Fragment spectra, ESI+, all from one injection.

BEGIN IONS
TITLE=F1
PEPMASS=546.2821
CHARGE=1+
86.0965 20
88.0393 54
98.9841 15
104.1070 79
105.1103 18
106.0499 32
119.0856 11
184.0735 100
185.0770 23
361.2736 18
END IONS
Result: A weak lead: LPS 20:4, C26H44NO9P, [M+H]+. Elutes at 307 s.
Peaks:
  86.0965: C5H12N+
  88.0393: C3H6NO2+
  98.9841: H4O4P+
  104.1070: C5H14NO+
  106.0499: C3H8NO3+
  119.0856: C9H11+
  184.0735: C5H15NO4P+
  361.2736: C23H37O3+ (loss of C3H8NO6P)

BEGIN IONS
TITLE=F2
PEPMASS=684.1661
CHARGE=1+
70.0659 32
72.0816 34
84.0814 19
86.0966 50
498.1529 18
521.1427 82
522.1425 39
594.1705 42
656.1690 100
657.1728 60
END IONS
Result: Mass differences fit CO to 656.1690. By mass alone: 86.0966 C5H12N+, 84.0814 C5H10N+, 72.0816 C4H10N+, 70.0659 C4H8N+. Commonly read as 86.0966 (leucine or isoleucine immonium), 84.0814 (lysine or pipecolate immonium), 70.0659 (proline immonium), though other structures fit. Formula: undetermined. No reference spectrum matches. Elutes at 292 s.

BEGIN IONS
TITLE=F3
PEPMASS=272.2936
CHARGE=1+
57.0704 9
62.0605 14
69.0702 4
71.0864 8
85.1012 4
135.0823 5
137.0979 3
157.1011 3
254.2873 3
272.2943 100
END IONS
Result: Ion C17H38NO+, likely [M+H]+ of C17H37NO; structure open. Elutes at 300 s.
Peaks:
  57.0704: C4H9+
  62.0605: C2H8NO+
  69.0702: C5H9+
  71.0864: C5H11+
  85.1012: C6H13+ (loss of C11H25NO)
  272.2943: C17H38NO+ (precursor)

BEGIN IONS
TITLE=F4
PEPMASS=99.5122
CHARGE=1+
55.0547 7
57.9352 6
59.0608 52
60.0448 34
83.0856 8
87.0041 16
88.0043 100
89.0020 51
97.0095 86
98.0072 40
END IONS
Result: Formula: undetermined. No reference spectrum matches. Elutes at 307 s.

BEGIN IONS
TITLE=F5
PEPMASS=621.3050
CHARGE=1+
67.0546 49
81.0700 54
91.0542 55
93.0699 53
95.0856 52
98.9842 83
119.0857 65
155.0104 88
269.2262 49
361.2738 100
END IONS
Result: A weak lead: LPI 20:4, C29H49O12P, [M+H]+. Elutes at 311 s.
Peaks:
  67.0546: C5H7+
  81.0700: C6H9+
  91.0542: C7H7+
  93.0699: C7H9+
  95.0856: C7H11+
  98.9842: H4O4P+
  119.0857: C9H11+
  155.0104: C3H8O5P+
  269.2262: C20H29+
  361.2738: C23H37O3+

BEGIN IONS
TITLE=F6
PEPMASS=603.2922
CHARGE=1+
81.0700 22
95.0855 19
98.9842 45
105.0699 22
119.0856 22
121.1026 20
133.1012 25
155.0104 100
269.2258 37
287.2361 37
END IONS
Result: Tentative composition C29H48O11P+. Elutes at 311 s.
Peaks:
  81.0700: C6H9+
  95.0855: C7H11+
  98.9842: H4O4P+
  105.0699: C8H9+
  119.0856: C9H11+
  133.1012: C10H13+
  155.0104: C3H8O5P+
  269.2258: C20H29+
  287.2361: C20H31O+

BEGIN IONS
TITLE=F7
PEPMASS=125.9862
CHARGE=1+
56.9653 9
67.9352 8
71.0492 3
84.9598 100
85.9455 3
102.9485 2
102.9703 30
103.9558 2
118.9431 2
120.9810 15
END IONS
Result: Likely calcium adduct ion: CaC3H4NO2+. Elutes at 297 s.

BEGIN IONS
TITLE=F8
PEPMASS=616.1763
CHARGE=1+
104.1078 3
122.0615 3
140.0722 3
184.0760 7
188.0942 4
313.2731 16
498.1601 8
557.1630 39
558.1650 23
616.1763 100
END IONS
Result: By mass alone: 104.1078 C5H14NO+. Formula: undetermined. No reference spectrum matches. Elutes at 308 s.

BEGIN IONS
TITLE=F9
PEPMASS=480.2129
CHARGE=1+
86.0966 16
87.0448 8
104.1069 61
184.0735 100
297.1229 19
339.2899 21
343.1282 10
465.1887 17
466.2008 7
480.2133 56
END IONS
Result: By mass alone: 104.1069 C5H14NO+, 87.0448 C4H7O2+, 86.0966 C5H12N+. Commonly read as 104.1069 (choline), though other structures fit. Candidate ion formulas, none certain: C26H30N3O6+ (score 0.12, explains 82%). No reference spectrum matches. Elutes at 296 s.

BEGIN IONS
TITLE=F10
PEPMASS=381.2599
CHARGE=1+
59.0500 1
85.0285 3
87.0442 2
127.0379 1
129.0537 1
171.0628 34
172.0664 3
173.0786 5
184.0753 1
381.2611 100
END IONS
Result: Tentative composition C20H38NaO5+. Elutes at 294 s.
Peaks:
  85.0285: C4H5O2+
  87.0442: C4H7O2+
  171.0628: C6H12NaO4+
  173.0786: C6H14NaO4+
  381.2611: C20H38NaO5+ (precursor)

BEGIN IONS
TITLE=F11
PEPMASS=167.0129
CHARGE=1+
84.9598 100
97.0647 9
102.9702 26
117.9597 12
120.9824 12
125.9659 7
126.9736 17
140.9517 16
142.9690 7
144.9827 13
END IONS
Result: Likely inorganic or metal-containing ion. A better scan would help confirm this. Elutes at 309 s.

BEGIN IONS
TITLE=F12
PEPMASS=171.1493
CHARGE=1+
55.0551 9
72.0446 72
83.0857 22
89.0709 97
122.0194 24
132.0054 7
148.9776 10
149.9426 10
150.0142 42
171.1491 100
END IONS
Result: [M+H]+ of C9H18N2O; best candidate, uncertain: 3-Cyclohexyl-1,1-dimethylurea, CN(C)C(=O)NC1CCCCC1. Elutes at 296 s.
Peaks:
  55.0551: C4H7+ (loss of C5H12N2O)
  72.0446: C3H6NO+ (loss of C6H13N)
  83.0857: C6H11+ (loss of C3H8N2O)
  89.0709: C3H9N2O+ (loss of C6H10)
  171.1491: C9H19N2O+ (precursor)
Possible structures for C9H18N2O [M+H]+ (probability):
  3-Cyclohexyl-1,1-dimethylurea, CN(C)C(=O)NC1CCCCC1 (62%)
  not listed (38%)

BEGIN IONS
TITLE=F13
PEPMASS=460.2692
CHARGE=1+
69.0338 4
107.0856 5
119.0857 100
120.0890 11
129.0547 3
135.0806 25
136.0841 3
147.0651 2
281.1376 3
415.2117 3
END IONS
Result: By mass alone: 119.0857 C9H11+, 107.0856 C8H11+. Formula: undetermined. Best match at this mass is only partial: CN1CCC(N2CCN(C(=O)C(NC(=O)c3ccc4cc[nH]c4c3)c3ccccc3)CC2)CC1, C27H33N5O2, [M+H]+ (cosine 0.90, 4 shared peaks). Elutes at 294 s.

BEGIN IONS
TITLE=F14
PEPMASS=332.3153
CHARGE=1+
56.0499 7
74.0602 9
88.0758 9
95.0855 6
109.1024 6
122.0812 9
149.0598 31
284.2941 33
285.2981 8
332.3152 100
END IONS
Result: Tentative composition C19H42NO3+. Elutes at 303 s.
Peaks:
  56.0499: C3H6N+
  74.0602: C3H8NO+
  88.0758: C4H10NO+
  95.0855: C7H11+
  109.1024: C8H13+
  122.0812: C4H12NO3+
  284.2941: C18H38NO+ (loss of CH4O2)
  332.3152: C19H42NO3+ (precursor)
Possible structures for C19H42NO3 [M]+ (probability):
  CCCCCCCCCCCCCCC[N+](O)(CCO)CCO (in silico) (14%)
  not listed (86%)

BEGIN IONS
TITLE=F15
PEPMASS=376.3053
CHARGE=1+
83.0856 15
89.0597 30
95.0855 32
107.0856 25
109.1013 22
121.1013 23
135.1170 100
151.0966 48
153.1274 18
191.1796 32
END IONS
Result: Ion C20H42NO5+, likely [M+NH4]+ of C20H38O5; structure open. Elutes at 294 s.
Peaks:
  83.0856: C6H11+
  95.0855: C7H11+
  107.0856: C8H11+
  109.1013: C8H13+
  121.1013: C9H13+
  135.1170: C10H15+
  151.0966: C6H15O4+
  153.1274: C10H17O+
  191.1796: C14H23+ (loss of C6H19NO5)

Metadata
Organism or sample type: Mus musculus
Mass spectrometer: Q-Exactive
Preparation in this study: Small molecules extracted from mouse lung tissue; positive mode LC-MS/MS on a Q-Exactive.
Treatment: air control
Genotype: LDLR knockout
Latitude and longitude as deposited: 32.84 N, 117.26 W
Method: positive mode LC-MS/MS, Q-Exactive
Setting: On counter
Material: lung tissue
Medium: high-fat diet
Time: 8 weeks
Data set: Mouse Lung Tissue Extract
MassIVE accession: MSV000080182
